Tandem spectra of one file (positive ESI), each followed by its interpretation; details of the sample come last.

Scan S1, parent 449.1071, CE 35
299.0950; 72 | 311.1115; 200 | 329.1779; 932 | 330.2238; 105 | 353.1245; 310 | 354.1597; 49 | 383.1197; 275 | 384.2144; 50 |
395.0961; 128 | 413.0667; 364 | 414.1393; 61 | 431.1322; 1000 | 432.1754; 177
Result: Ion formula probably C21H21O11+. This scan alone may not settle the call. Much of the strong signal is not assigned to this ion. Retention time: 18.5 min.

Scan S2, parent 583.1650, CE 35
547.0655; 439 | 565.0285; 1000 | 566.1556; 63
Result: Ion formula probably C26H31O15+. Another ion of the same compound would help confirm this. Much of the strong signal is not assigned to this ion. Retention time: 18.4 min.

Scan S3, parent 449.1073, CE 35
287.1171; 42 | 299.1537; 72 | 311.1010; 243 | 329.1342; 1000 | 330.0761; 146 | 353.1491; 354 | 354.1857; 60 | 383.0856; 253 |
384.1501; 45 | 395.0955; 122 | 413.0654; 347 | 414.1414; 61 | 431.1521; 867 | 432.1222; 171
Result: Ion formula probably C21H21O11+. This scan alone may not settle the call. Much of the strong signal is not assigned to this ion. Retention time: 18.5 min.

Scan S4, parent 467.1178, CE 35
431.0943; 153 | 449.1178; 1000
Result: Ion formula probably C21H23O12+. Another ion of the same compound would help confirm this. Much of the strong signal is not assigned to this ion. Retention time: 18.5 min.

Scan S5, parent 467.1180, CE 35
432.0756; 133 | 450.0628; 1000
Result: Ion formula probably C21H23O12+. Another ion of the same compound would help confirm this. Much of the strong signal is not assigned to this ion. Retention time: 18.4 min.

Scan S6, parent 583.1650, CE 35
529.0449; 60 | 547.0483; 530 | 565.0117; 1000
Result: Ion formula probably C26H31O15+. Another ion of the same compound would help confirm this. Much of the strong signal is not assigned to this ion. Retention time: 18.4 min.

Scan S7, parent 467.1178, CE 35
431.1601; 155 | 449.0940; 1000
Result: Ion formula probably C21H23O12+. Another ion of the same compound would help confirm this. Much of the strong signal is not assigned to this ion. Retention time: 18.6 min.

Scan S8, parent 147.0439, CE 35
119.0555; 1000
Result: Ion formula probably C9H7O2+. This scan alone may not settle the call. Much of the strong signal is not assigned to this ion. Retention time: 18.6 min.

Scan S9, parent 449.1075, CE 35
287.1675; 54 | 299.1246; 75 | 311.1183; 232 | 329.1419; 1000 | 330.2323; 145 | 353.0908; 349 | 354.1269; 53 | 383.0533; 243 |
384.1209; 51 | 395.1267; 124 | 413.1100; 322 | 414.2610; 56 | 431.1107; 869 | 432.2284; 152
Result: Ion formula probably C21H21O11+. This scan alone may not settle the call. Much of the strong signal is not assigned to this ion. Retention time: 18.4 min.

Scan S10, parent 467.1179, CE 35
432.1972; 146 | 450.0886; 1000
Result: Ion formula probably C21H23O12+. Another ion of the same compound would help confirm this. Retention time: 18.5 min.

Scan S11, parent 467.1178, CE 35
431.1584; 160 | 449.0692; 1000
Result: Ion formula probably C21H23O12+. Another ion of the same compound would help confirm this. Much of the strong signal is not assigned to this ion. Retention time: 18.5 min.

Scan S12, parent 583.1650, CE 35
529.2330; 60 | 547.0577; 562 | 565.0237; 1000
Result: Ion formula probably C26H31O15+. Another ion of the same compound would help confirm this. Much of the strong signal is not assigned to this ion. Retention time: 18.4 min.

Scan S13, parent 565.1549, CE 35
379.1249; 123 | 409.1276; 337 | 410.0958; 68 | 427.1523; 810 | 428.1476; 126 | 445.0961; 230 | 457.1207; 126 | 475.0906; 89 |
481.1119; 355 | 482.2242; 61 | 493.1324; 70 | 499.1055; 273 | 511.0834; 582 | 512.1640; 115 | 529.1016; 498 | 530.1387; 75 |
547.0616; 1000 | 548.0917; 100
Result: Ion formula probably C26H29O14+. This scan alone may not settle the call. Much of the strong signal is not assigned to this ion. Retention time: 18.3 min.

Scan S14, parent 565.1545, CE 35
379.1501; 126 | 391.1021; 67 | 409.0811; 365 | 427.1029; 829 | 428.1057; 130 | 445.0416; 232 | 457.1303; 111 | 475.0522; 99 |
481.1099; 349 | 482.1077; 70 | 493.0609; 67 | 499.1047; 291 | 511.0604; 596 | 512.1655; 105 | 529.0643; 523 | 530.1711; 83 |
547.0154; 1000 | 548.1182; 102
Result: Ion formula probably C26H29O14+. This scan alone may not settle the call. Much of the strong signal is not assigned to this ion. Retention time: 18.4 min.

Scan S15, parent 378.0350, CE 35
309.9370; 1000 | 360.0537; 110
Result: Likely inorganic or metal-containing ion. This scan alone may not settle the call. Retention time: 18.7 min.

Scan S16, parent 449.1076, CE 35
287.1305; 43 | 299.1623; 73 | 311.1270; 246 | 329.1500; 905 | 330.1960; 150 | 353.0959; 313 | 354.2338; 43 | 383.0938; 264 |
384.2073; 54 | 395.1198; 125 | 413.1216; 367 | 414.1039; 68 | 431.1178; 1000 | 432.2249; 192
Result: Ion formula probably C21H21O11+. This scan alone may not settle the call. Much of the strong signal is not assigned to this ion. Retention time: 18.7 min.

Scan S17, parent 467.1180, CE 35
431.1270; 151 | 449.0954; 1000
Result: Ion formula probably C21H23O12+. Another ion of the same compound would help confirm this. Much of the strong signal is not assigned to this ion. Retention time: 18.4 min.

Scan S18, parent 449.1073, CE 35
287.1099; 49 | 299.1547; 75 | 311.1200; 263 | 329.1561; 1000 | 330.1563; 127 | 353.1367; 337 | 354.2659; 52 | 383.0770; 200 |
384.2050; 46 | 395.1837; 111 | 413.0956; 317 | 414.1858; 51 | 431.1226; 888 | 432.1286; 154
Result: Ion formula probably C21H21O11+. This scan alone may not settle the call. Much of the strong signal is not assigned to this ion. Retention time: 18.4 min.

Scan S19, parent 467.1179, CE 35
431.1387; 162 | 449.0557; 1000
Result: Ion formula probably C21H23O12+. Another ion of the same compound would help confirm this. Much of the strong signal is not assigned to this ion. Retention time: 18.6 min.

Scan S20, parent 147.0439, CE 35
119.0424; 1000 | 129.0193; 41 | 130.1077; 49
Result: Ion formula probably C9H7O2+. This scan alone may not settle the call. Much of the strong signal is not assigned to this ion. Retention time: 18.6 min.

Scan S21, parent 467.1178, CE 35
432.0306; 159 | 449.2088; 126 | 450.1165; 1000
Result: Ion formula probably C21H23O12+. Another ion of the same compound would help confirm this. Retention time: 18.5 min.

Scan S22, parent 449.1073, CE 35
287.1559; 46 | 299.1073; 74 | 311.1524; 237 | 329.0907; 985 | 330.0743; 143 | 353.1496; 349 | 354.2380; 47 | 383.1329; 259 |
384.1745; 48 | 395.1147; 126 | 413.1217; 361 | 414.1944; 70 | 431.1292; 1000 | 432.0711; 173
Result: Ion formula probably C21H21O11+. This scan alone may not settle the call. Much of the strong signal is not assigned to this ion. Retention time: 18.6 min.

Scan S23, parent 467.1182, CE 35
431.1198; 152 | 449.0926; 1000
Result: Ion formula probably C21H23O12+. Another ion of the same compound would help confirm this. Much of the strong signal is not assigned to this ion. Retention time: 18.7 min.

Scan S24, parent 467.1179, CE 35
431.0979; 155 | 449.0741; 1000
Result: Ion formula probably C21H23O12+. Another ion of the same compound would help confirm this. Much of the strong signal is not assigned to this ion. Retention time: 18.4 min.

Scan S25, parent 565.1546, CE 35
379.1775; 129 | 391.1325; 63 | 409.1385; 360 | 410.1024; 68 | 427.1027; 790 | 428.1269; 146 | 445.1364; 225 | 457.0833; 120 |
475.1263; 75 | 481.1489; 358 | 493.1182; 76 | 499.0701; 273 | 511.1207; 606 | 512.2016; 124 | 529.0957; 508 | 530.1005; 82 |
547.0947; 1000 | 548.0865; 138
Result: Ion formula probably C26H29O14+. This scan alone may not settle the call. Much of the strong signal is not assigned to this ion. Retention time: 18.4 min.

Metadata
Listed for the study as a whole: Jatropha curcas, blank sample
MS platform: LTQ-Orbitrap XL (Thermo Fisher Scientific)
Sample: dev stage: stage 1 (female flower-buds); organism: Jatropha curcas; tissue: fruit
Data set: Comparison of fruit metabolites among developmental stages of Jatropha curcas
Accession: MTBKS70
